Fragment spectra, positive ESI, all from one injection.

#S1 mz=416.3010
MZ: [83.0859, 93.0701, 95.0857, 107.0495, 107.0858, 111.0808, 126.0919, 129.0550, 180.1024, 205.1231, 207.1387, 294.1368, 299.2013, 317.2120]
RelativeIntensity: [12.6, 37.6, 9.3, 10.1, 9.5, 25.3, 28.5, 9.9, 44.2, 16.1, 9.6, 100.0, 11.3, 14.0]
assignment: ["C6H11+", "C7H9+", "C7H11+", "C7H7O+", "C8H11+", "C7H11O+", null, "C6H9O3+", "C10H14NO2+", "C13H17O2+", "C13H19O2+", null, "C20H27O2+", "C20H29O3+"]
Result: Tentative composition C22H42NO6+. This spectrum alone may not be enough to confirm it. (p = 0.61).

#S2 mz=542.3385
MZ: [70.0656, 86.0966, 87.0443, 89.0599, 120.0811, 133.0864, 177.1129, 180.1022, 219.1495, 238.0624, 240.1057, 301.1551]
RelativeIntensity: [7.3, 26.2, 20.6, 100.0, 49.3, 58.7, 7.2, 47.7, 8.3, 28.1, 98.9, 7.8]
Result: Small ions: 133.0864 C6H13O3+, 120.0811 C8H10N+, 89.0599 C4H9O2+, 87.0443 C4H7O2+, 86.0966 C5H12N+, 70.0656 C4H8N+. Possible markers: 133.0864 (polyethylene glycol unit), 120.0811 (phenylalanine immonium), 89.0599 (polyethylene glycol unit). No formula scored well. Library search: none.

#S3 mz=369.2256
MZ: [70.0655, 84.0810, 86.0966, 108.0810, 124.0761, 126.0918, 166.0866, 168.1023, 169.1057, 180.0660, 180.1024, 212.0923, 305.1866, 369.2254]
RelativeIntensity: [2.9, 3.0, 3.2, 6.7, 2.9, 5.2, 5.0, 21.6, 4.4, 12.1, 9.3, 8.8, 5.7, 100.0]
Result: Small ions: 126.0918 C7H12NO+, 124.0761 C7H10NO+, 108.0810 C7H10N+, 86.0966 C5H12N+, 84.0810 C5H10N+, 70.0655 C4H8N+. No formula scored well. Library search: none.

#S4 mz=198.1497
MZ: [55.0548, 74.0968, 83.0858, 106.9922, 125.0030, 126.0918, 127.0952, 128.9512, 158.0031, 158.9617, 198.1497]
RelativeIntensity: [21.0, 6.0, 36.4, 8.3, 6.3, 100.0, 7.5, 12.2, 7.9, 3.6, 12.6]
assignment: ["C4H7+", "C4H12N+", "C6H11+", null, null, "C7H12NO+", null, null, null, null, "precursor"]
Result: Tentative composition C11H20NO2+. (p = 0.66).

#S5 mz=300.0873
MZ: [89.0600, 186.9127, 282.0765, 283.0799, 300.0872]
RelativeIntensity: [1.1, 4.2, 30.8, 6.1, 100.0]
assignment: [null, null, "C16H12NO4+", null, "precursor"]
Result: Likely formula C16H13NO5 ([M+H]+, ion C16H14NO5+). (p = 0.79).

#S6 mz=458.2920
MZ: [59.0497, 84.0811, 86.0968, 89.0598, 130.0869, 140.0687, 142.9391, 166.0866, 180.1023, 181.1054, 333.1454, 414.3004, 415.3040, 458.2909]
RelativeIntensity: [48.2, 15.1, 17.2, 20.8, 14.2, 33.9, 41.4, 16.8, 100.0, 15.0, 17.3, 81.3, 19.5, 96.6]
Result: Small ions: 130.0869 C6H12NO2+, 89.0598 C4H9O2+, 86.0968 C5H12N+, 84.0811 C5H10N+, 59.0497 C3H7O+. Possible markers: 89.0598 (polyethylene glycol unit), 86.0968 (leucine or isoleucine immonium), 84.0811 (lysine or pipecolate immonium). Tentative formulas, best first: C27H40NO5+ (67% of fragment height). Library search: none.

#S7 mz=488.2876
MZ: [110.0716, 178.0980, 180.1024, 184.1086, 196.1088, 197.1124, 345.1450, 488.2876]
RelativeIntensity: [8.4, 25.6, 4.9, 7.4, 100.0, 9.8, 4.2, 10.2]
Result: Small ions: 110.0716 C5H8N3+. Tentative formulas, best first: C25H38N5O5+ (100% of fragment height). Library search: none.

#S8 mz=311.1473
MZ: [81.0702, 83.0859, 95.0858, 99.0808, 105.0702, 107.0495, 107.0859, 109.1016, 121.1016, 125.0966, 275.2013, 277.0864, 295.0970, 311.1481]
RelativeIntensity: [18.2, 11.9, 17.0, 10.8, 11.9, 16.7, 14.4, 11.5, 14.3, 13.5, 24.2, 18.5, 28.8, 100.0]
assignment: ["C6H9+", "C6H11+", "C7H11+", "C6H11O+", "C8H9+", "C7H7O+", "C8H11+", "C8H13+", "C9H13+", "C8H13O+", null, null, null, "precursor"]
Result: Tentative composition C14H24NaO6+. (p = 0.56).
Possible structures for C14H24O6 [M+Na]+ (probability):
- 11% 3,10-dihydroxy-4,9-dimethyldodec-6-enedioic acid, CC(CC=CCC(C)C(O)CC(=O)O)C(O)CC(=O)O
- 89% something else

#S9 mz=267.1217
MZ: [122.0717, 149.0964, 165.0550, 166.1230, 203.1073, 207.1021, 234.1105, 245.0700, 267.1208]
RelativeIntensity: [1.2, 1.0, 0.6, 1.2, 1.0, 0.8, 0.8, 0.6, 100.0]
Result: Tentative composition C12H20NaO5+. This ion alone may not settle the call.

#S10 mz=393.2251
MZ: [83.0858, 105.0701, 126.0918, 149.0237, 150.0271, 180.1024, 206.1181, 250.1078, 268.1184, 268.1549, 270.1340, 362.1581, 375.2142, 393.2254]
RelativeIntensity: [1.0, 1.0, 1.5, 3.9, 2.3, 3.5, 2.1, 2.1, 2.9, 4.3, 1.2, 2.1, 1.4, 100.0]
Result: Neutral losses: H2O to 375.2142. Small ions: 126.0918 C7H12NO+, 105.0701 C8H9+, 83.0858 C6H11+. No formula scored well. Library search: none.

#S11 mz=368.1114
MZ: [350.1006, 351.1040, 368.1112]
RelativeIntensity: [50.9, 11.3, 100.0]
assignment: ["C18H17NNaO5+", null, "precursor"]
Result: Likely formula C18H19NO6 ([M+Na]+, ion C18H19NNaO6+). This ion alone may not settle the call. (p = 0.89).

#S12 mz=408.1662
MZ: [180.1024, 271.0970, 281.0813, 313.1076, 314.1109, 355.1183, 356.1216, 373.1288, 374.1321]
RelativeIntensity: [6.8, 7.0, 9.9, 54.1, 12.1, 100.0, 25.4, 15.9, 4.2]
assignment: ["C10H14NO2+", "C16H15O4+", "C17H13O4+", "C18H17O5+", null, "C20H19O6+", null, "C20H21O7+", null]
Result: [M+NH4]+ of C20H22O8; best candidate, uncertain: COc1cc(CCC(=O)O)cc(-c2cc(CCC(=O)O)cc(OC)c2O)c1O. Likely class: Phenylpropanoic acids. (p = 0.64).
Possible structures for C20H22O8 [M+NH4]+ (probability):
- 64% COc1cc(CCC(=O)O)cc(-c2cc(CCC(=O)O)cc(OC)c2O)c1O
- 36% something else

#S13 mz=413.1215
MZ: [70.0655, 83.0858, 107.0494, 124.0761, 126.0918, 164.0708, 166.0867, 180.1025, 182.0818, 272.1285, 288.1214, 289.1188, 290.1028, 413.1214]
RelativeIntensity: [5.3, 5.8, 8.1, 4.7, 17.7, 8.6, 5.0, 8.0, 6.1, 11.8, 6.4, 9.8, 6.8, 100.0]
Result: Small ions: 126.0918 C7H12NO+, 124.0761 C7H10NO+, 107.0494 C7H7O+, 83.0858 C6H11+, 70.0655 C4H8N+. Possible markers: 70.0655 (proline immonium). No formula scored well. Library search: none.

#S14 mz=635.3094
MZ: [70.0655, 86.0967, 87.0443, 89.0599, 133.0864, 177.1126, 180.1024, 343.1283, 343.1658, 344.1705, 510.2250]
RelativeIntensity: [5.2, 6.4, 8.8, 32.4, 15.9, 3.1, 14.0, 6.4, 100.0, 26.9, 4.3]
assignment: ["C4H8N+", "C5H12N+", "C4H7O2+", null, null, null, "C10H14NO2+", null, "C19H23N2O4+", null, "C27H32N3O7+"]
Result: Tentative composition C34H43N4O8+. This spectrum alone may not be enough to confirm it. (p = 0.70).

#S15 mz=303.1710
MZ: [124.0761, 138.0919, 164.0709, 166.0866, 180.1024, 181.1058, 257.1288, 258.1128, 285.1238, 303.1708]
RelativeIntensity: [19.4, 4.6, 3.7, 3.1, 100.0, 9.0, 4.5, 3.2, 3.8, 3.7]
assignment: ["C7H10NO+", "C8H12NO+", null, null, "C10H14NO2+", null, "C15H17N2O2+", null, null, "precursor"]
Result: Tentative composition C17H23N2O3+. (p = 0.53).

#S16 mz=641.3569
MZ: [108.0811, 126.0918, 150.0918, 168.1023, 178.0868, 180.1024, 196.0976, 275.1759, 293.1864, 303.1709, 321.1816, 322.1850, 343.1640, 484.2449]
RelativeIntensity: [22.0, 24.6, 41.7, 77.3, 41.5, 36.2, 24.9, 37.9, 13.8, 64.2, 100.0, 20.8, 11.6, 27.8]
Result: Possibly a dimer of the ion at 321.1816. Small ions: 150.0918 C9H12NO+, 126.0918 C7H12NO+, 108.0811 C7H10N+. No formula scored well. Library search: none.

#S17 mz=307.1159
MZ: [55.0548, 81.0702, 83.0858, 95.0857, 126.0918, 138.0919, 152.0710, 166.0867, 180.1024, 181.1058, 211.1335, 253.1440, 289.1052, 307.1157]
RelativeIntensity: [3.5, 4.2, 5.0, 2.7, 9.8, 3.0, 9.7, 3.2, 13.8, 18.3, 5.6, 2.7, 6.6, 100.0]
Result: Neutral losses: H2O to 289.1052. Small ions: 152.0710 C8H10NO2+, 138.0919 C8H12NO+, 126.0918 C7H12NO+, 95.0857 C7H11+, 83.0858 C6H11+, 81.0702 C6H9+, 55.0548 C4H7+. No formula scored well. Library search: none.

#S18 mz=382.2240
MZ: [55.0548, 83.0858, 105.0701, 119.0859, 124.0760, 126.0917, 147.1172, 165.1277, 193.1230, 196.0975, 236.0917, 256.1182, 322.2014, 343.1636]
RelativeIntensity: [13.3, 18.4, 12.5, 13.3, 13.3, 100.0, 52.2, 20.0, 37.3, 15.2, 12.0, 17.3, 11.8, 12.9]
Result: Tentative formulas, best first: C20H32NO6+ (92% of fragment height). Under C20H32NO6+: main product ions: 322.2014 C18H28NO4+, 256.1182 C12H18NO5+, 236.0917 C12H14NO4+, 196.0975 C10H14NO3+, 193.1230 C12H17O2+, 165.1277 C11H17O+, 147.1172 C11H15+, 119.0859 C9H11+, 105.0701 C8H9+, 83.0858 C6H11+, 55.0548 C4H7+. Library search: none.

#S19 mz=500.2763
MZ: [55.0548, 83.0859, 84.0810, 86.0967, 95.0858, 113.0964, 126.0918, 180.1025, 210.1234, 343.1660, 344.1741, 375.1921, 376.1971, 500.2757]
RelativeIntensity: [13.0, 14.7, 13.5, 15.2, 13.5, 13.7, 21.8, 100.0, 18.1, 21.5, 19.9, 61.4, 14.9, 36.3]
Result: Small ions: 126.0918 C7H12NO+, 113.0964 C7H13O+, 95.0858 C7H11+, 86.0967 C5H12N+, 84.0810 C5H10N+, 83.0859 C6H11+, 55.0548 C4H7+. Possible markers: 86.0967 (leucine or isoleucine immonium). Tentative formulas, best first: C27H38N3O6+ (87% of fragment height); C23H44NNaO7P+ (88% of fragment height). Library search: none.

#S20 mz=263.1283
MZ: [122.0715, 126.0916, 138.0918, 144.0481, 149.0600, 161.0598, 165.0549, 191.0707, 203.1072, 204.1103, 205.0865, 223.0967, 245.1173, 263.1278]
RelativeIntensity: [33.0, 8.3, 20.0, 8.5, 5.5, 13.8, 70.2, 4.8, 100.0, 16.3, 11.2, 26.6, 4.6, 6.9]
assignment: [null, null, null, null, "C9H9O2+", "C10H9O2+", "C9H9O3+", "C11H11O3+", "C13H15O2+", null, "C12H13O3+", "C12H15O4+", "C15H17O3+", "precursor"]
Result: Likely formula C15H18O4 ([M+H]+, ion C15H19O4+). (p = 0.73).

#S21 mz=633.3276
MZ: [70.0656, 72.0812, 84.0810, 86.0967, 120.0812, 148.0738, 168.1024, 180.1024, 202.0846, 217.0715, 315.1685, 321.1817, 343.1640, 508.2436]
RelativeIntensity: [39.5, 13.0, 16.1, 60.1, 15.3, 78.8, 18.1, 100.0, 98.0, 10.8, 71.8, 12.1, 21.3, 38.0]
assignment: ["C4H8N+", "C4H10N+", "C5H10N+", "C5H12N+", "C8H10N+", "C7H11NNaO+", "C9H14NO2+", "C10H14NO2+", "C10H13NNaO2+", "C9H13O6+", "C16H24N2NaO3+", "C17H25N2O4+", "C17H24N2NaO4+", "C26H35N3NaO6+"]
Result: Likely formula C33H46N4O7 ([M+Na]+, ion C33H46N4NaO7+). This ion alone may not settle the call. (p = 0.82).

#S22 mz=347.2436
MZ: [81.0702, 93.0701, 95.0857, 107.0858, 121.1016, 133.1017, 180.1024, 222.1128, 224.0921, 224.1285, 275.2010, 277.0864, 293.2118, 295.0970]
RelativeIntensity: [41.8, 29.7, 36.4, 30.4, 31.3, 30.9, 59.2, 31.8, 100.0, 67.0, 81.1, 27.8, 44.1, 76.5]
assignment: ["C6H9+", "C7H9+", "C7H11+", "C8H11+", "C9H13+", "C10H13+", null, null, null, null, "C18H27O2+", null, "C18H29O3+", null]
Result: Likely formula C18H34O6 ([M+H]+, ion C18H35O6+). (p = 0.92).

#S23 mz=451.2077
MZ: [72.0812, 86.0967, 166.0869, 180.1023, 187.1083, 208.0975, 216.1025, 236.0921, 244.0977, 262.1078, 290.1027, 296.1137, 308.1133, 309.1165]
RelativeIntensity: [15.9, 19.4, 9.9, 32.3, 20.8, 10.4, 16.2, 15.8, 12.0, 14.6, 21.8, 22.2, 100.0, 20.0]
assignment: ["C4H10N+", "C5H12N+", "C9H12NO2+", "C10H14NO2+", "C8H15N2O3+", "C11H14NO3+", "C13H14NO2+", "C12H14NO4+", "C14H14NO3+", "C14H16NO4+", "C15H16NO5+", "C14H18NO6+", "C15H18NO6+", null]
Result: Tentative composition C22H31N2O8+. (p = 0.83).

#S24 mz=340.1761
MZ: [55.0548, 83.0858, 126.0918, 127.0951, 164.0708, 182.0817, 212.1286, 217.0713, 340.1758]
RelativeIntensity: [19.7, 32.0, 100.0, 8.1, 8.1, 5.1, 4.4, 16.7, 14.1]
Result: Tentative formulas, best first: C17H26NO6+ (86% of fragment height). Under C17H26NO6+: fragments: 217.0713 C9H13O6+, 212.1286 C11H18NO3+, 182.0817 C9H12NO3+, 164.0708 C9H10NO2+, 83.0858 C6H11+, 55.0548 C4H7+. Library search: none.

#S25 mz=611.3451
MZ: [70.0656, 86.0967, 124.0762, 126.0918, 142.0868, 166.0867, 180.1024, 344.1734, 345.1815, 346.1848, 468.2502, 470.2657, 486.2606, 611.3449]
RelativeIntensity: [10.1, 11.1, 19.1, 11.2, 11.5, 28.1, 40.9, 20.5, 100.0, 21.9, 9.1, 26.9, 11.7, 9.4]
assignment: ["C4H8N+", "C5H12N+", "C7H10NO+", "C7H12NO+", "C7H12NO2+", "C9H12NO2+", "C10H14NO2+", "C19H24N2O4+•", "C19H25N2O4+", null, "C26H34N3O5+", "C26H36N3O5+", "C26H36N3O6+", "precursor"]
Result: Likely formula C33H46N4O7 ([M+H]+, ion C33H47N4O7+). Likely class: Tetrapyrroles and derivatives. (p = 0.84).
Possible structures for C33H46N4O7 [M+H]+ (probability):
- 9% CCC1C(C=C2NC(Cc3[nH]c(CC4NC(=O)C(C(C)O)=C4C)c(C)c3CCC(=O)O)=C(CCC(=O)O)C2C)NC(=O)C1C
- 7% CCC1C(CC2=NC(Cc3[nH]c(CC4NC(=O)C(CCO)=C4C)c(C)c3CCC(=O)O)C(CCC(=O)O)=C2C)NC(=O)C1C (in silico)
- 4% CCC1=C(C)C(Cc2[nH]c(Cc3[nH]c(CC4NC(=O)C(C)C4CCO)c(C)c3CCC(=O)O)c(CCC(=O)O)c2C)NC1=O (in silico)
- 80% something else

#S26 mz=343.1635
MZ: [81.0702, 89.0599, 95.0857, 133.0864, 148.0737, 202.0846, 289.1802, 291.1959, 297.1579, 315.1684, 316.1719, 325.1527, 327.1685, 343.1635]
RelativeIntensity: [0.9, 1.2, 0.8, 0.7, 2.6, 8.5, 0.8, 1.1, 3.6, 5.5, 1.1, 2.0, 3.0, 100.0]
assignment: ["C6H9+", null, "C7H11+", null, "C7H11NNaO+", "C10H13NNaO2+", null, null, "C16H22N2NaO2+", "C16H24N2NaO3+", null, "C17H22N2NaO3+", null, "precursor"]
Result: Likely formula C17H24N2O4 ([M+Na]+, ion C17H24N2NaO4+). (p = 0.88).
Possible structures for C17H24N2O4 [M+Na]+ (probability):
- 25% COC(=O)C(Cc1ccccc1)NC(=O)C(CC(C)C)NC=O
- 3% 5-formamido-6-oxo-6-(4-phenylbutylamino)hexanoic acid, O=CNC(CCCC(=O)O)C(=O)NCCCCc1ccccc1
- 72% something else

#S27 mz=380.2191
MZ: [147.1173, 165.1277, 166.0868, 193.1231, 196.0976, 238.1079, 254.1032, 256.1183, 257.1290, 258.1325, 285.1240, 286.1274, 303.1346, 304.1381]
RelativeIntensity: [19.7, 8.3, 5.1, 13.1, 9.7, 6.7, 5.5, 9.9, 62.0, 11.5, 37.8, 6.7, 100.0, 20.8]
assignment: ["C11H15+", "C11H17O+", "C9H12NO2+", "C12H17O2+", "C10H14NO3+", "C12H16NO4+", "C12H16NO5+", "C12H18NO5+", null, null, "C16H17N2O3+", null, "C16H19N2O4+", null]
Result: Tentative composition C19H30N3O5+. (p = 0.82).

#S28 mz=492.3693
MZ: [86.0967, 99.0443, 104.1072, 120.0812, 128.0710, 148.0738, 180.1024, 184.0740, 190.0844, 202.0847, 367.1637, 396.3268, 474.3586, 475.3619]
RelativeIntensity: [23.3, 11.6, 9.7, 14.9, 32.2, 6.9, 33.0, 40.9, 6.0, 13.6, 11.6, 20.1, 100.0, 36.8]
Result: Neutral losses: H2O to 474.3586. Small ions: 128.0710 C6H10NO2+, 120.0812 C8H10N+, 104.1072 C5H14NO+, 99.0443 C5H7O2+, 86.0967 C5H12N+. No formula scored well. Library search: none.

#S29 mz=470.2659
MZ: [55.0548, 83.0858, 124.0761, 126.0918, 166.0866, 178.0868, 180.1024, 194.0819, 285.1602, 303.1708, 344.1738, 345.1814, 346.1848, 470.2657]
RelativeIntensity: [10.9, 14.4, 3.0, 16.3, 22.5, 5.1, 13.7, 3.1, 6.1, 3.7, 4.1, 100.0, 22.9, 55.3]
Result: Tentative formulas, best first: C26H36N3O5+ (89% of fragment height). Under C26H36N3O5+: fragments: 345.1814 C19H25N2O4+, 285.1602 C17H21N2O2+, 180.1024 C10H14NO2+, 178.0868 C10H12NO2+, 166.0866 C9H12NO2+, 126.0918 C7H12NO+, 83.0858 C6H11+, 55.0548 C4H7+. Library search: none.
